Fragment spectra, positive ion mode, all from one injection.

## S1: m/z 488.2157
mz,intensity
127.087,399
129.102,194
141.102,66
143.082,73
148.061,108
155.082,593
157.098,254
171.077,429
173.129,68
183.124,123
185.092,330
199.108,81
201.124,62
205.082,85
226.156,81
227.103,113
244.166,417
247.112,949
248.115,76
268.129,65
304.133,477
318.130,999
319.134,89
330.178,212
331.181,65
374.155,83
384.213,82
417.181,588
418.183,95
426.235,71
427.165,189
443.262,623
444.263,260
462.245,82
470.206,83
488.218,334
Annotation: Small ions: 173.129 C8H17N2O2+, 171.077 C7H11N2O3+, 157.098 C7H13N2O2+, 155.082 C7H11N2O2+, 148.061 C5H10NO4+, 143.082 C6H11N2O2+, 141.102 C7H13N2O+, 129.102 C6H13N2O+, 127.087 C6H11N2O+. tR 0.9 min.

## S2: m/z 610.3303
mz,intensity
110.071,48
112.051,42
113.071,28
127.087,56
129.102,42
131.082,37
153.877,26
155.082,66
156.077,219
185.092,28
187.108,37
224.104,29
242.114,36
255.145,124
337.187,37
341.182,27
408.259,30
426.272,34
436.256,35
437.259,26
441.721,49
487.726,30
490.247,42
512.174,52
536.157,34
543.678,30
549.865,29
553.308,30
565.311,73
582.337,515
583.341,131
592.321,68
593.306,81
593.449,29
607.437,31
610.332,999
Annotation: Neutral losses: H2O to 592.321, CO to 582.337. Small ions: 156.077 C6H10N3O2+, 155.082 C7H11N2O2+, 131.082 C5H11N2O2+, 129.102 C6H13N2O+, 127.087 C6H11N2O+, 113.071 C5H9N2O+, 112.051 C4H6N3O+, 110.071 C5H8N3+. Tentative formulas, best first: C34H48N3O5S+ (79% of fragment height). tR 1.1 min.

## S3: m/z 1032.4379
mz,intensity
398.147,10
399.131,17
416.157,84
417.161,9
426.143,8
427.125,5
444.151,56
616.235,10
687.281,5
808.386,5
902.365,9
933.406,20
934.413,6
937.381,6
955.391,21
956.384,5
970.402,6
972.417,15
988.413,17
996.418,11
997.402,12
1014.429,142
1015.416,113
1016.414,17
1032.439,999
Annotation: Neutral losses: H2O to 1014.429, C2H4O2 to 972.417. tR 1.4 min.

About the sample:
Species: Pseudomonas sp. GV091
MS platform: Q Exactive
Sample: medium: R2A; extract: methanol-water (1:1); material: culture supernatant; strain: Pseudomonas sp. GV091; method: C18 reverse phase, positive mode, Q Exactive
Study: Populus trees 153 microbial isolates
Keywords: Populus tree, Plant-microbiome
Repository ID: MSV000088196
